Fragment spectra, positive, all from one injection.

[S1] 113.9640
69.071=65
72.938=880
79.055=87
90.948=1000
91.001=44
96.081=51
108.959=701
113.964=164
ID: Likely iron adduct ion: FeC2H4NO+. It comes off at 37.1 min.

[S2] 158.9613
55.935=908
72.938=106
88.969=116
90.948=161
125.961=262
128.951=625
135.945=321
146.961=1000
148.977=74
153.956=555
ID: Reads as inorganic or metal-containing ion. It comes off at 36.6 min.

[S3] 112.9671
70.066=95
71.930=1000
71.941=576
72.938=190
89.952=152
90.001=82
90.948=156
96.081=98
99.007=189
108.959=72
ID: Reads as inorganic or metal-containing ion. It comes off at 36.9 min.

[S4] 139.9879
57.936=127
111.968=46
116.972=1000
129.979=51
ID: Reads as inorganic or metal-containing ion. It comes off at 37.1 min.

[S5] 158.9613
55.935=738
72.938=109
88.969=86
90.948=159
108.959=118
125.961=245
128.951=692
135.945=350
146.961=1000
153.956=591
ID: Reads as inorganic or metal-containing ion. It comes off at 37.6 min.

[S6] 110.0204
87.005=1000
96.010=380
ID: Likely magnesium adduct ion: MgC2H4N3O+. It comes off at 36.8 min.

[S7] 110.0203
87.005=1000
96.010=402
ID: Likely magnesium adduct ion: MgC2H4N3O+. It comes off at 37.5 min.

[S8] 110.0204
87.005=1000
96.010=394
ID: Likely magnesium adduct ion: MgC2H4N3O+. It comes off at 37.2 min.

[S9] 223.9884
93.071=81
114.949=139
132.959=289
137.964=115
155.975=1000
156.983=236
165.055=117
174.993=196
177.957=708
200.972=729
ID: Reads as inorganic or metal-containing ion. It comes off at 37.4 min.

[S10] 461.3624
57.071=984 C4H9+
71.086=848 C5H11+
85.102=1000 C6H13+
99.117=99 C7H15+
141.164=41 C10H21+
149.023=956 C8H5O3+
ID: Tentatively CC(C)CCCCCCCCOC(=O)c1ccccc1C(=O)OCCCCCCCC(C)C or a related isomer (C29H48O4, [M+H]+). Class: Benzene and substituted derivatives. It comes off at 37.3 min.
Chance of each structure for C29H48O4 [M+H]+: CC(C)CCCCCCCCOC(=O)c1ccccc1C(=O)OCCCCCCCC(C)C (0.16) | 1-O-decyl 2-O-undecyl benzene-1,2-dicarboxylate, CCCCCCCCCCCOC(=O)c1ccccc1C(=O)OCCCCCCCCCC (0.08) | CC(C)CCCCCCCCCCOC(=O)c1ccccc1C(=O)OCCCCCC(C)C (0.05) | 1-O-decyl 2-O-(9-methyldecyl) benzene-1,2-dicarboxylate, CCCCCCCCCCOC(=O)c1ccccc1C(=O)OCCCCCCCCC(C)C (0.04) | 2-O-(8-methylnonyl) 1-O-undecyl benzene-1,2-dicarboxylate, CCCCCCCCCCCOC(=O)c1ccccc1C(=O)OCCCCCCCC(C)C (0.03) | something else (0.64)

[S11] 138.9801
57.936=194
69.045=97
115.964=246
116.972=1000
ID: Reads as inorganic or metal-containing ion. It comes off at 36.7 min.

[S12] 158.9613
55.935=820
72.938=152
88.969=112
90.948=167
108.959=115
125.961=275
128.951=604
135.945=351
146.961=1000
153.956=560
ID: Reads as inorganic or metal-containing ion. It comes off at 36.8 min.

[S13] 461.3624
57.071=969 C4H9+
71.086=834 C5H11+
85.102=1000 C6H13+
99.117=88 C7H15+
141.164=46 C10H21+
149.023=921 C8H5O3+
167.034=48 C8H7O4+
ID: Tentatively CC(C)CCCCCCCCOC(=O)c1ccccc1C(=O)OCCCCCCCC(C)C or a related isomer (C29H48O4, [M+H]+). Class: Benzene and substituted derivatives. It comes off at 36.9 min.
Chance of each structure for C29H48O4 [M+H]+: CC(C)CCCCCCCCOC(=O)c1ccccc1C(=O)OCCCCCCCC(C)C (0.16) | 1-O-decyl 2-O-undecyl benzene-1,2-dicarboxylate, CCCCCCCCCCCOC(=O)c1ccccc1C(=O)OCCCCCCCCCC (0.08) | CC(C)CCCCCCCCCCOC(=O)c1ccccc1C(=O)OCCCCCC(C)C (0.05) | 1-O-decyl 2-O-(9-methyldecyl) benzene-1,2-dicarboxylate, CCCCCCCCCCOC(=O)c1ccccc1C(=O)OCCCCCCCCC(C)C (0.04) | 2-O-(8-methylnonyl) 1-O-undecyl benzene-1,2-dicarboxylate, CCCCCCCCCCCOC(=O)c1ccccc1C(=O)OCCCCCCCC(C)C (0.03) | something else (0.64)

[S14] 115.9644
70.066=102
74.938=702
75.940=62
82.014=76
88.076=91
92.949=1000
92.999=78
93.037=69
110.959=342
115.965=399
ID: Reads as inorganic or metal-containing ion. It comes off at 37.1 min.

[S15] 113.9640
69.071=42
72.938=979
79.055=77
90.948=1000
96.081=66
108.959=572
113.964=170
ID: Likely iron adduct ion: FeC2H4NO+. It comes off at 36.9 min.

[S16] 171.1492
55.055=115 C4H7+ (loss of C5H12N2O)
69.071=188 C5H9+ (loss of C4H10N2O)
72.045=417 C3H6NO+ (loss of C6H13N)
83.086=171 C6H11+ (loss of C3H8N2O)
89.072=482 C3H9N2O+ (loss of C6H10)
92.013=79
95.086=61 C7H11+ (loss of C2H8N2O)
129.142=70
135.117=97
171.149=1000 C9H19N2O+ (precursor)
ID: [M+H]+ of C9H18N2O; best candidate, uncertain: 3-Cyclohexyl-1,1-dimethylurea, CN(C)C(=O)NC1CCCCC1. It comes off at 37.4 min.
Chance of each structure for C9H18N2O [M+H]+: 3-Cyclohexyl-1,1-dimethylurea, CN(C)C(=O)NC1CCCCC1 (0.60) | something else (0.40)

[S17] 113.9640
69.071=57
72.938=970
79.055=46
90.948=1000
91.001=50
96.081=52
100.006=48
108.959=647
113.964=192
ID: Likely iron adduct ion: FeC2H4NO+. It comes off at 36.7 min.

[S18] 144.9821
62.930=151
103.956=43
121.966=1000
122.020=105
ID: Reads as inorganic or metal-containing ion. It comes off at 36.7 min.

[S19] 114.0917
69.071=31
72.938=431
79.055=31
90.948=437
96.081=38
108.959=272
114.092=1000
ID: Ion formula probably C6H12NO+. Much of the strong signal is not assigned to this ion. It comes off at 37.5 min.

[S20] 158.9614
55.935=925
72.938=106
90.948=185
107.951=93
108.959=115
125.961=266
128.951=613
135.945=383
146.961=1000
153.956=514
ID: Reads as inorganic or metal-containing ion. It comes off at 37.2 min.

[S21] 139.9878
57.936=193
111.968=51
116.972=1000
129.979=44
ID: Reads as inorganic or metal-containing ion. It comes off at 37.6 min.

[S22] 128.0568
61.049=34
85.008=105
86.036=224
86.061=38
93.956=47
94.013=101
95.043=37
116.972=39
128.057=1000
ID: Ion formula probably C3H6N5O+. This scan alone may not settle the call. It comes off at 36.9 min.

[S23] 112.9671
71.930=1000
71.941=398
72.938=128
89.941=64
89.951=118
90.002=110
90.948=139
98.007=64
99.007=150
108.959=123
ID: Reads as inorganic or metal-containing ion. It comes off at 37.3 min.

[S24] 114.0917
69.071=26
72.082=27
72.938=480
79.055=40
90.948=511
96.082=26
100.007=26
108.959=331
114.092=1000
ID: Ion formula probably C6H12NO+. Much of the strong signal is not assigned to this ion. It comes off at 37.3 min.

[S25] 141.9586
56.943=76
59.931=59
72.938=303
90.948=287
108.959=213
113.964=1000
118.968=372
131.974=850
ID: Reads as inorganic or metal-containing ion. It comes off at 37.1 min.

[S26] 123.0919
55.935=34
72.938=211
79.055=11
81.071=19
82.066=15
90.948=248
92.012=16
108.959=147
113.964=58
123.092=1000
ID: Reads as inorganic or metal-containing ion. This scan alone may not settle the call. It comes off at 37.3 min.

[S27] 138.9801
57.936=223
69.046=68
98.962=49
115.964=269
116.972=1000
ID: Reads as inorganic or metal-containing ion. It comes off at 37.2 min.

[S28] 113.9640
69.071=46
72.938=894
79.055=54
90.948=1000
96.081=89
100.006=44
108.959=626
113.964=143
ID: Likely iron adduct ion: FeC2H4NO+. It comes off at 37.4 min.

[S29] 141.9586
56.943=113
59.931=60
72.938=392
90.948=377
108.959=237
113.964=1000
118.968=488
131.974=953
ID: Reads as inorganic or metal-containing ion. It comes off at 36.8 min.

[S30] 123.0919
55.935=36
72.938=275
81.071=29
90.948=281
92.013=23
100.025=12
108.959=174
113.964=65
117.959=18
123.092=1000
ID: Reads as inorganic or metal-containing ion. This scan alone may not settle the call. It comes off at 36.9 min.

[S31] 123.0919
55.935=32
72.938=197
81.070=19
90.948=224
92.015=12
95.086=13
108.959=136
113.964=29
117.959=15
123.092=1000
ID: Reads as inorganic or metal-containing ion. This scan alone may not settle the call. It comes off at 37.5 min.

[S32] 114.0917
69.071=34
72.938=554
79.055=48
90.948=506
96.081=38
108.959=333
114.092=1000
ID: Ion formula probably C6H12NO+. Much of the strong signal is not assigned to this ion. It comes off at 36.9 min.

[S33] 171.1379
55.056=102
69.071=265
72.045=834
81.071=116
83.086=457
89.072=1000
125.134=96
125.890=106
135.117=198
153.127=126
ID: Likely formula C10H18O2 ([M+H]+, ion C10H19O2+). It comes off at 37.6 min.

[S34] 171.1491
69.071=169 C5H9+ (loss of C4H10N2O)
72.045=410 C3H6NO+ (loss of C6H13N)
83.086=227 C6H11+ (loss of C3H8N2O)
89.072=643 C3H9N2O+ (loss of C6H10)
92.010=98
97.065=66 C6H9O+ (loss of C3H10N2)
120.109=60
171.150=1000 C9H19N2O+ (precursor)
ID: [M+H]+ of C9H18N2O; best candidate, uncertain: 3-Cyclohexyl-1,1-dimethylurea, CN(C)C(=O)NC1CCCCC1. It comes off at 36.8 min.
Chance of each structure for C9H18N2O [M+H]+: 3-Cyclohexyl-1,1-dimethylurea, CN(C)C(=O)NC1CCCCC1 (0.54) | something else (0.46)

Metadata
Instrument: Q Exactive
Method: iterative inclusion list acquisition
Run type: pooled QC
Title: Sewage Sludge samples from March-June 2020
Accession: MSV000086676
